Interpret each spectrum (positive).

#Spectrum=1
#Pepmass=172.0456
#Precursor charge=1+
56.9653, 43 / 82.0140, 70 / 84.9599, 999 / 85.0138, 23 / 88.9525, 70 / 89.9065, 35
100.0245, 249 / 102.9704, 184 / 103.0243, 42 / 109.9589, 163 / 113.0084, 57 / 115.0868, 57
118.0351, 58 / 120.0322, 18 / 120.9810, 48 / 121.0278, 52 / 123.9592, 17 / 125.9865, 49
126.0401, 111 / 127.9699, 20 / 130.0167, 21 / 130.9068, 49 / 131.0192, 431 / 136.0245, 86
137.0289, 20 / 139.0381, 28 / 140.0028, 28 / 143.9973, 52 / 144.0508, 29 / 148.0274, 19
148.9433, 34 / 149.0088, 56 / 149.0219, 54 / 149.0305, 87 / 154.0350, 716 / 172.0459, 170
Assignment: Mass differences fit H2O to 154.0350, CH2O2 to 126.0401. No confident formula. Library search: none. Retention 0.2 min.

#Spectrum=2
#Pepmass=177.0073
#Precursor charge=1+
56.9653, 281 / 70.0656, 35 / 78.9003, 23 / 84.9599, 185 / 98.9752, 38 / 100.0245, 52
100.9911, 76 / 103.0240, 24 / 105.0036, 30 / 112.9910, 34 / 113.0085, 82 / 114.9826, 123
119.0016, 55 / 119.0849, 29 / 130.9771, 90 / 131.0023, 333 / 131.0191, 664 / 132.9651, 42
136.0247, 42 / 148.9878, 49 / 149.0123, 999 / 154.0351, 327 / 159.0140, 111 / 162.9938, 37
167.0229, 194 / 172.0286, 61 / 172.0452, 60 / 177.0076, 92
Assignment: Likely calcium adduct ion: CaC4H9O5+. This scan alone may not settle the call. Retention 0.2 min.

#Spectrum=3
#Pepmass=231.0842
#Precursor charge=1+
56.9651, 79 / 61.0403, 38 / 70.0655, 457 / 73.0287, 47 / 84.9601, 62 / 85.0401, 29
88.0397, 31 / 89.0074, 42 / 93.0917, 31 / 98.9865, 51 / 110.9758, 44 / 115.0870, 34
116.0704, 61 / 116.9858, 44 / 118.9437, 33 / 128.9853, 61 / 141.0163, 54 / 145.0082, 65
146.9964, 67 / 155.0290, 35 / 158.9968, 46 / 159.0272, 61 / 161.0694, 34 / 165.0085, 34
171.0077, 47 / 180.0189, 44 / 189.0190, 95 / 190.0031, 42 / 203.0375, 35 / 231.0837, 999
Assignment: Small ions: 115.0870 C5H11N2O+, 88.0397 C3H6NO2+, 85.0401 C3H5N2O+, 73.0287 C3H5O2+, 70.0655 C4H8N+. Commonly read as 70.0655 (proline immonium), though other structures fit. No confident formula. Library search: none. Retention 0.3 min.

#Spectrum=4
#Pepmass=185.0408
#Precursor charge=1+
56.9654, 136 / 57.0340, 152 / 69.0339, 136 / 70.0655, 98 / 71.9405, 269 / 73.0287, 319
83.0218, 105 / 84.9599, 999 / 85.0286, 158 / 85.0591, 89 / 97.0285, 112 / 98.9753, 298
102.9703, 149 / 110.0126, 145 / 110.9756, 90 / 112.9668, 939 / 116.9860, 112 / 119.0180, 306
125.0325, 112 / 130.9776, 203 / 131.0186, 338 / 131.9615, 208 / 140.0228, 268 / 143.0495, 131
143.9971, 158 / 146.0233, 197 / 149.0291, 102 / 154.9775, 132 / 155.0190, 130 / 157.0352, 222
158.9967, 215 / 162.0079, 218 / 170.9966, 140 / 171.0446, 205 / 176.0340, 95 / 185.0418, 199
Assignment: Small ions: 85.0286 C4H5O2+, 73.0287 C3H5O2+, 69.0339 C4H5O+, 57.0340 C3H5O+. No confident formula. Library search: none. Retention 0.3 min.

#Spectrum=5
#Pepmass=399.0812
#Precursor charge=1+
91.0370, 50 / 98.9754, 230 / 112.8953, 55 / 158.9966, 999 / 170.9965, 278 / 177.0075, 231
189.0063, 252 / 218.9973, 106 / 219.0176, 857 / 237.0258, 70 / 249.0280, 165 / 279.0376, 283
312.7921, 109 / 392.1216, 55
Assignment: Likely metal adduct ion. Retention 0.3 min.

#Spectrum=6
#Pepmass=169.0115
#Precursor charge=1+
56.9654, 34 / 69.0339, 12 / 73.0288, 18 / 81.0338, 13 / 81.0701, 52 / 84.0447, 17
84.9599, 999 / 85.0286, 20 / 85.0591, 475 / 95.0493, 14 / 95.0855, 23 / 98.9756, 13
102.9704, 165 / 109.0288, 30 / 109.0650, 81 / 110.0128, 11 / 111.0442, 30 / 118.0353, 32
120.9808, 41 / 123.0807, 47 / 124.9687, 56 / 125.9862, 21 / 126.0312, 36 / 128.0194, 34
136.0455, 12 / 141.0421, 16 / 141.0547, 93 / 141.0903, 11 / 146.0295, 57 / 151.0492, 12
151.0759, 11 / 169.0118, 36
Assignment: No confident formula. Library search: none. Retention 0.3 min.

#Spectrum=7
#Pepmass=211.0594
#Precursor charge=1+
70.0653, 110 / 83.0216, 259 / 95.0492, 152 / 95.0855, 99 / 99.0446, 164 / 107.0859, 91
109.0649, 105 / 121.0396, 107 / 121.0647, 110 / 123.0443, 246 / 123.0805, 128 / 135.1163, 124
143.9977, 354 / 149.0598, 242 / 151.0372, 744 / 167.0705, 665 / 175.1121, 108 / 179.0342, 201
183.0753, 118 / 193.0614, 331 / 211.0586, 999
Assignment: Mass differences fit CH4O to 179.0342, CO2 to 167.0705, C2H4O2 to 151.0372. Small ions: 167.0705 C9H11O3+, 123.0805 C8H11O+, 123.0443 C7H7O2+, 121.0647 C8H9O+, 109.0649 C7H9O+, 107.0859 C8H11+, 99.0446 C5H7O2+, 95.0492 C6H7O+. No confident formula. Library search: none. Retention 0.4 min.

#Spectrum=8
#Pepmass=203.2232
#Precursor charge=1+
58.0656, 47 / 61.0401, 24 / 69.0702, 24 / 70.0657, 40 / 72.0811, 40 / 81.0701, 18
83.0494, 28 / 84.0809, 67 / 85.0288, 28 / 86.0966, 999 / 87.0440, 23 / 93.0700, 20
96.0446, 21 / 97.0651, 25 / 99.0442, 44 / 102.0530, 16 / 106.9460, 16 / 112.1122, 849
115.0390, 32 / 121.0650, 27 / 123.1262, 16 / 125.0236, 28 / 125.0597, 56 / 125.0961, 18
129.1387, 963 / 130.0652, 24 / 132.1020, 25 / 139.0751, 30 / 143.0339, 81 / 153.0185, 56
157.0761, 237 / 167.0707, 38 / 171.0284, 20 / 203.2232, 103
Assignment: Likely Spermine, NCCCNCCCCNCCCN (C10H26N4, [M+H]+). Class: Organonitrogen compounds. Retention 0.4 min.
Ranked candidates for C10H26N4 [M+H]+: Spermine, NCCCNCCCCNCCCN (84%) | not listed (16%)
Fragment ions: m/z 58.0656 C3H8N+ | m/z 70.0657 C4H8N+ | m/z 72.0811 C4H10N+ | m/z 84.0809 C5H10N+ | m/z 86.0966 C5H12N+ | m/z 129.1387 C7H17N2+ (*CCCCNCCCN) | m/z 203.2232 C10H27N4+ (precursor)

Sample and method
Organism or sample type: Homo sapiens
MS platform: Q Exactive
Material: skin swab
Project: Pharm vs Control Skin study
Keywords: Skin, Metabolomics, Drugs
